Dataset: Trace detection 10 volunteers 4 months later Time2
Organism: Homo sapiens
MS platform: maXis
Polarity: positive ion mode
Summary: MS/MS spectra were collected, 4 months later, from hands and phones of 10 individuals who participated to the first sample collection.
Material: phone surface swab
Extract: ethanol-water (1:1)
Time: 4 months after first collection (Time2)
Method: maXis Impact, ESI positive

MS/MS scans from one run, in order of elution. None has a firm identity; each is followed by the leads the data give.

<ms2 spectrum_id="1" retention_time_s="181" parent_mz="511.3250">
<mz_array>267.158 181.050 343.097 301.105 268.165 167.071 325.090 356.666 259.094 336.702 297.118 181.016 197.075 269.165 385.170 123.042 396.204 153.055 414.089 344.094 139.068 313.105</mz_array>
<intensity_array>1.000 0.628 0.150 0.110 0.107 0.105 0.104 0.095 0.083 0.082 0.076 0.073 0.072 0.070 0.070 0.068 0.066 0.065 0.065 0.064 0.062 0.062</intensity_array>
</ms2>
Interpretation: The ion is C26H48NaO8+. This scan alone may not settle the call.
Peak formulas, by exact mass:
  153.055: C8H9O3+
  167.071: C9H11O3+
  181.050: C9H9O4+

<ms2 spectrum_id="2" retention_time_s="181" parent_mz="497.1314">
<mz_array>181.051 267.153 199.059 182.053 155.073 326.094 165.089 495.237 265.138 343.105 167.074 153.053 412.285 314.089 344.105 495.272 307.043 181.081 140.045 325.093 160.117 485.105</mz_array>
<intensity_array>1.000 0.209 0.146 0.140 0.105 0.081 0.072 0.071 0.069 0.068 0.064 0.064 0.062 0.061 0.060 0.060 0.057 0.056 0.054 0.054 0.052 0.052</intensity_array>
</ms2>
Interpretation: Ion formula probably C22H25O13+.
Peak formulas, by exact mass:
  153.053: C8H9O3+
  165.089: C10H13O2+
  181.051: C9H9O4+
  199.059: C9H11O5+
  307.043: C14H11O8+
  325.093: C15H17O8+
  343.105: C15H19O9+
Structure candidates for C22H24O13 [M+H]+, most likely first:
  COc1cc(C(=O)OCC2OC(Oc3ccc(O)c(C(=O)O)c3)C(O)C(O)C2O)cc(OC)c1O: 12%
  COc1cc(C(=O)OCC2OC(Oc3cc(C(=O)O)ccc3O)C(O)C(O)C2O)cc(OC)c1O: 9%
  COc1cc(C(=O)OCC2OC(OC(=O)c3ccc(O)c(O)c3)C(O)C(O)C2O)cc(OC)c1O (in silico): 5%
  none of these: 74%

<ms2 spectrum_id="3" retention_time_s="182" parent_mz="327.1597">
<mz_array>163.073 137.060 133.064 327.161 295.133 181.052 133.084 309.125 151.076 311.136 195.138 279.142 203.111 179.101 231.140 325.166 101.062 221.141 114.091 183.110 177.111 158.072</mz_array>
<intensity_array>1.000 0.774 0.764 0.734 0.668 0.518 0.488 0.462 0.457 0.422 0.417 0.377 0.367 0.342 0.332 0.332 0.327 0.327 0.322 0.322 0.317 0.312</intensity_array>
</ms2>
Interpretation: Ion formula probably C20H23O4+. This scan alone may not settle the call. Much of the strong signal is not assigned to this ion.

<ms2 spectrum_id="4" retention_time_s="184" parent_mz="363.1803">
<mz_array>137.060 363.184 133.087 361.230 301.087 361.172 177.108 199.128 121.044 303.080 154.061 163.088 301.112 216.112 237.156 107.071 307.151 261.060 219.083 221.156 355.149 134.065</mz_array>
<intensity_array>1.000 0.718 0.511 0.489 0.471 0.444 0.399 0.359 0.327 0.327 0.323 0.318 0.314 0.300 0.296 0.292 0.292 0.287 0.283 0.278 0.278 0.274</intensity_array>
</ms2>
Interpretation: Ion formula probably C20H27O6+.

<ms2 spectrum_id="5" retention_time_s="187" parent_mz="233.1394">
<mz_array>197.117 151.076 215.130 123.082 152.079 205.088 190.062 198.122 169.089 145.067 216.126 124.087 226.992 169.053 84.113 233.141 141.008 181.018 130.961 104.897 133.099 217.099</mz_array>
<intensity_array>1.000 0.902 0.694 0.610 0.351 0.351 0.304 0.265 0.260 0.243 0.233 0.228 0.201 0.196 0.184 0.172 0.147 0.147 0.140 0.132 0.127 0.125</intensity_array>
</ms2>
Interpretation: Ion formula probably C11H21O5+. This scan alone may not settle the call. Much of the strong signal is not assigned to this ion.

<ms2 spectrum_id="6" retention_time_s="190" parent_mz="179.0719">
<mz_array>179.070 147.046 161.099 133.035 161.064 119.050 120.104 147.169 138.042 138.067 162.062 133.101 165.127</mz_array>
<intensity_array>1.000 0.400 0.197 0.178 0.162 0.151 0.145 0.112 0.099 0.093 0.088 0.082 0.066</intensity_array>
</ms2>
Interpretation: C10H11O3+; most likely C10H10O3 as [M+H]+. No structure assigned.

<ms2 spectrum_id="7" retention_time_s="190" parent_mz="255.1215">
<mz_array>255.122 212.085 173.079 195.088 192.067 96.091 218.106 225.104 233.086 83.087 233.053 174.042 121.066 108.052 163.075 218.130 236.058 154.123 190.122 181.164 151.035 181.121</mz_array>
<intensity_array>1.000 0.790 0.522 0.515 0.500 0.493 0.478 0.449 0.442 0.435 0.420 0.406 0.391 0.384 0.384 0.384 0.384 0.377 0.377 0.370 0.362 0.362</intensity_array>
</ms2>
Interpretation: Ion formula probably C11H20NaO5+. Another ion of the same compound would help confirm this. Much of the strong signal is not assigned to this ion.

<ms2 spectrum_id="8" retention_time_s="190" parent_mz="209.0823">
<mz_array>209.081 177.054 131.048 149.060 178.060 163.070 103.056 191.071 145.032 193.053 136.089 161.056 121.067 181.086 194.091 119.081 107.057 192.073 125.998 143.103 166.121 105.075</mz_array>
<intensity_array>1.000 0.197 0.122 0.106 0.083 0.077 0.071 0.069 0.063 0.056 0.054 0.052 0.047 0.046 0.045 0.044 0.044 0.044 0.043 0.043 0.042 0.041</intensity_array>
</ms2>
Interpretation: The ion is C11H13O4+.

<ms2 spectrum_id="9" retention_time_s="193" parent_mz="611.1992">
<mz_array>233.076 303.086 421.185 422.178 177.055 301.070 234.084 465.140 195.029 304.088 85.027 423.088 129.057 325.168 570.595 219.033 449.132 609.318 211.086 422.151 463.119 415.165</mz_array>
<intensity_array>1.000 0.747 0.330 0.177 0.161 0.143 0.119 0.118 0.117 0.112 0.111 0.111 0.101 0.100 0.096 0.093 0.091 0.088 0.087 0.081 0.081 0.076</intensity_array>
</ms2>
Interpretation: Ion formula probably C28H35O15+. Likely class: Flavonoids.
Peak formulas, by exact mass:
  85.027: C4H5O2+
  177.055: C10H9O3+
  195.029: C9H7O5+
  219.033: C4H11O10+
  301.070: C16H13O6+
  303.086: C16H15O6+
  421.185: C22H29O8+
  423.088: C19H19O11+
  449.132: C18H25O13+
  463.119: C22H23O11+
  465.140: C22H25O11+

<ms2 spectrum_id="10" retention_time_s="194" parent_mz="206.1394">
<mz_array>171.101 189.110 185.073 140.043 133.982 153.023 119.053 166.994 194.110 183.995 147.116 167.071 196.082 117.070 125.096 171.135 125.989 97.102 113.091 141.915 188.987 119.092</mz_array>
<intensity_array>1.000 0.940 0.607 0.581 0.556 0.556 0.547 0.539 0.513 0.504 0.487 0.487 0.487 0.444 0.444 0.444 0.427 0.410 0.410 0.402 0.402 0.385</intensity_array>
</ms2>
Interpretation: Ion formula probably C9H20NO4+. Much of the strong signal is not assigned to this ion.

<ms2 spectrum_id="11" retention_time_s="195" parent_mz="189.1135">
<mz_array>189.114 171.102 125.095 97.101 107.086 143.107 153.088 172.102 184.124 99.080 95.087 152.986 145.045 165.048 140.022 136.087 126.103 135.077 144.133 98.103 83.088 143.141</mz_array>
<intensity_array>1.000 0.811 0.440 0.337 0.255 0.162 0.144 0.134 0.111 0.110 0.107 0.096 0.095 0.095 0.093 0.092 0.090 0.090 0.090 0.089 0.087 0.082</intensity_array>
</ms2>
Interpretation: [M+H]+ of C9H16O4; best candidate, uncertain: Azelaic acid, O=C(O)CCCCCCCC(=O)O.
Peak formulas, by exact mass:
  95.087: C7H11+ loss of C2H6O4
  97.101: C7H13+ loss of C2H4O4
  99.080: C6H11O+ loss of C3H6O3
  107.086: C8H11+ loss of CH6O4
  125.095: C8H13O+ loss of CH2O2 + H2O
  143.107: C8H15O2+ loss of CH2O2
  171.102: C9H15O3+ loss of H2O
  189.114: C9H17O4+ (precursor)
Structure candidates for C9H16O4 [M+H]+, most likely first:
  Azelaic acid, O=C(O)CCCCCCCC(=O)O: 67%
  none of these: 33%

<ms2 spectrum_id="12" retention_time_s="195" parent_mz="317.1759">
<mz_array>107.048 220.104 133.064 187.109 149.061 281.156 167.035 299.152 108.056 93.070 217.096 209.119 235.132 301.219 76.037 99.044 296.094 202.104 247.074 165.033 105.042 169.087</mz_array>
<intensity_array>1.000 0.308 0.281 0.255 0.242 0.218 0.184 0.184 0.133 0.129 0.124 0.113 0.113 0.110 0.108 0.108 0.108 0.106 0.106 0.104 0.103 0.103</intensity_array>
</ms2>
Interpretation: Ion formula probably C19H25O4+.
Peak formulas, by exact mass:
  93.070: C7H9+
  99.044: C5H7O2+
  107.048: C7H7O+
  133.064: C9H9O+
  167.035: C8H7O4+
  169.087: C9H13O3+
  187.109: C13H15O+
  209.119: C12H17O3+
  235.132: C14H19O3+ loss of C5H6O
  281.156: C19H21O2+ loss of 2 H2O

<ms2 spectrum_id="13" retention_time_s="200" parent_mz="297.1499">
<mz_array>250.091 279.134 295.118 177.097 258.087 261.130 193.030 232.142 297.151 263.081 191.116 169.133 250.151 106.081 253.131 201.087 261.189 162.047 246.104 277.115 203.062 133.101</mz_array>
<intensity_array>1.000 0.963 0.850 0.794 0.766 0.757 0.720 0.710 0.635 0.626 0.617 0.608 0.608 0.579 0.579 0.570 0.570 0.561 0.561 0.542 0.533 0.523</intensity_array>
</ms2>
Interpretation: Ion formula probably C19H21O3+. This scan alone may not settle the call. Much of the strong signal is not assigned to this ion.

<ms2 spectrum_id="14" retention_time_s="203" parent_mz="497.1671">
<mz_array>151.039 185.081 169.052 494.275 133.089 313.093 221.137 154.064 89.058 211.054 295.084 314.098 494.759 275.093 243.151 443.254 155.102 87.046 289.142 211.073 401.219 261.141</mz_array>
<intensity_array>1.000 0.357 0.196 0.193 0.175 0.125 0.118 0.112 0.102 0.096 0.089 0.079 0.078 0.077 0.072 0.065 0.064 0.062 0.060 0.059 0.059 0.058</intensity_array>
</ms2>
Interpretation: Ion formula probably C23H29O12+.
Peak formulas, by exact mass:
  87.046: C4H7O2+
  89.058: C4H9O2+
  151.039: C8H7O3+
  185.081: C9H13O4+
  211.073: C14H11O2+
  221.137: C10H21O5+
  275.093: C15H15O5+
  289.142: C17H21O4+
  295.084: C14H15O7+
  313.093: C14H17O8+
Structure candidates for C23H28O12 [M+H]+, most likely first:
  COc1cc(C(=O)OCC2OC(Oc3cc(OC)c(OC)c(OC)c3)C(O)C(O)C2O)ccc1O: 13%
  none of these: 87%

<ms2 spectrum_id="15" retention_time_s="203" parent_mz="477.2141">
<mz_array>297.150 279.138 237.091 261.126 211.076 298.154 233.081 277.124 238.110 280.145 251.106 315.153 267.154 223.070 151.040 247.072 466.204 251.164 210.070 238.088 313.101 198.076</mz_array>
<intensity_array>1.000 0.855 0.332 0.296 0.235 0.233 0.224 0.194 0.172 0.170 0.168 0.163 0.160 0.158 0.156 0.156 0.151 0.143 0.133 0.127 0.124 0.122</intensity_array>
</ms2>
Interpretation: Ion formula probably C25H33O9+. This scan alone may not settle the call.
Peak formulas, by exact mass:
  151.040: C8H7O3+
  211.076: C14H11O2+
  233.081: C13H13O4+
  237.091: C16H13O2+
  247.072: C17H11O2+
  251.106: C17H15O2+
  251.164: C15H23O3+
  261.126: C19H17O+
  279.138: C19H19O2+
  297.150: C19H21O3+

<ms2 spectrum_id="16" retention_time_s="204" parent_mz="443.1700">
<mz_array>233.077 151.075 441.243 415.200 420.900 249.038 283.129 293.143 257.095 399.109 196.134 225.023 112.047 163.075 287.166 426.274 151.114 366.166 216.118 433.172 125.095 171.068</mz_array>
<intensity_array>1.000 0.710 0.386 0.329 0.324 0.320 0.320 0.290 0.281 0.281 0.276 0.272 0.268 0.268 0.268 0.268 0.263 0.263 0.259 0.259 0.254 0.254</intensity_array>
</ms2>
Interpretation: Ion formula probably C22H28NaO8+. Another ion of the same compound would help confirm this.

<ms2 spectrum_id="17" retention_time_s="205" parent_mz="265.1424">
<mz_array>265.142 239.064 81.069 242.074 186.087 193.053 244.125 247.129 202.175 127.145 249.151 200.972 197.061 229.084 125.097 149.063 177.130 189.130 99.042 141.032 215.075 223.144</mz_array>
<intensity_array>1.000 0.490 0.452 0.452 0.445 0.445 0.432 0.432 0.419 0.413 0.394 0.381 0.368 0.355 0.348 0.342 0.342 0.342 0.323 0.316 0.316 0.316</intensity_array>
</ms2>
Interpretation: Ion formula probably C15H21O4+. This scan alone may not settle the call. Much of the strong signal is not assigned to this ion.

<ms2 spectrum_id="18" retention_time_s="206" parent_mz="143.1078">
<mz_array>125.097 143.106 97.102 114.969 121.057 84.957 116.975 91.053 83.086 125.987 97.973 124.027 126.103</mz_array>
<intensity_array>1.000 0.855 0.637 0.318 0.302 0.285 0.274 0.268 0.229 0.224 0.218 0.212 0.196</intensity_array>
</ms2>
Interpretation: C8H15O2+; most likely C8H14O2 as [M+H]+. No structure assigned.
Peak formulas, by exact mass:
  83.086: C6H11+ loss of C2H4O2
  91.053: C7H7+ loss of CH8O2
  97.102: C7H13+ loss of CH2O2
  125.097: C8H13O+ loss of H2O
  143.106: C8H15O2+ (precursor)
Structure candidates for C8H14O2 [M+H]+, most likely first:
  3-Hexenyl acetate, CCC=CCCOC(C)=O: 29%
  CCCC1CCCC(=O)O1: 6%
  Cyclohexylacetic acid, O=C(O)CC1CCCCC1: 4%
  none of these: 61%

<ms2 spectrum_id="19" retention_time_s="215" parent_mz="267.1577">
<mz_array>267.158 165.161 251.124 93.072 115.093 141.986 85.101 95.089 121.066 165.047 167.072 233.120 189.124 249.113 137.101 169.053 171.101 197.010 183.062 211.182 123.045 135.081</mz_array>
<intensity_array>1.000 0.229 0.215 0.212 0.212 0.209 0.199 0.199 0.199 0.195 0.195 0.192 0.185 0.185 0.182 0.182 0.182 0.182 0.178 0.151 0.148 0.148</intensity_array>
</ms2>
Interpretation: Ion formula probably C15H23O4+. This scan alone may not settle the call. Much of the strong signal is not assigned to this ion.

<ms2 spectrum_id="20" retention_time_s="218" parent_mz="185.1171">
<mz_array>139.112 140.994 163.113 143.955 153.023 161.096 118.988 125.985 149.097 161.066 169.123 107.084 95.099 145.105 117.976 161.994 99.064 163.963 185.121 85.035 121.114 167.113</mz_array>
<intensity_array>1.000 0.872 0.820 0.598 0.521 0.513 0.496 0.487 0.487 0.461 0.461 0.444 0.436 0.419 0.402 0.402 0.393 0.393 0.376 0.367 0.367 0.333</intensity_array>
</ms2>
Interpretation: Ion formula probably C10H17O3+. Much of the strong signal is not assigned to this ion.

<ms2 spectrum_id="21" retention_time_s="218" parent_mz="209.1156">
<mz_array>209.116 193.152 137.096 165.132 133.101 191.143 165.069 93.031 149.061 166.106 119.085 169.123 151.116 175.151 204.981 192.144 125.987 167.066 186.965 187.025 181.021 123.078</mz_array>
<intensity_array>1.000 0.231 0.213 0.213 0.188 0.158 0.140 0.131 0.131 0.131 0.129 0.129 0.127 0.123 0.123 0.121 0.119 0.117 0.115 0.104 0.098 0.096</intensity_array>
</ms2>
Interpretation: Ion formula probably C12H17O3+. This scan alone may not settle the call.

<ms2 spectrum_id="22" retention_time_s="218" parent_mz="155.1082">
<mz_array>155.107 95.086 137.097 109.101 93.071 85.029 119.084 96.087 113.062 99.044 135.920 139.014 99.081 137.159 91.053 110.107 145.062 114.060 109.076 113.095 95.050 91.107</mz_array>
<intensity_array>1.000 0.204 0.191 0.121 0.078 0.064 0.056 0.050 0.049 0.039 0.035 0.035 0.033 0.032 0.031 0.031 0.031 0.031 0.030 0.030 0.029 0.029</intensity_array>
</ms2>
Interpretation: C9H15O2+; most likely C9H14O2 as [M+H]+. No structure assigned.
Peak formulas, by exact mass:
  85.029: C4H5O2+ loss of C5H10
  91.053: C7H7+ loss of C2H8O2
  93.071: C7H9+ loss of C2H6O2
  95.050: C6H7O+ loss of C3H8O
  95.086: C7H11+ loss of C2H4O2
  99.044: C5H7O2+ loss of C4H8
  99.081: C6H11O+ loss of C3H4O
  109.101: C8H13+ loss of CH2O2
  113.095: C7H13O+ loss of C2H2O
  119.084: C9H11+ loss of 2 H2O
  137.097: C9H13O+ loss of H2O
  155.107: C9H15O2+ (precursor)
Structure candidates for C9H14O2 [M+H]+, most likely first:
  5-pent-1-enyloxolan-2-one, CCCC=CC1CCC(=O)O1: 13%
  5-(3-methylbut-1-enyl)oxolan-2-one, CC(C)C=CC1CCC(=O)O1: 4%
  none of these: 83%
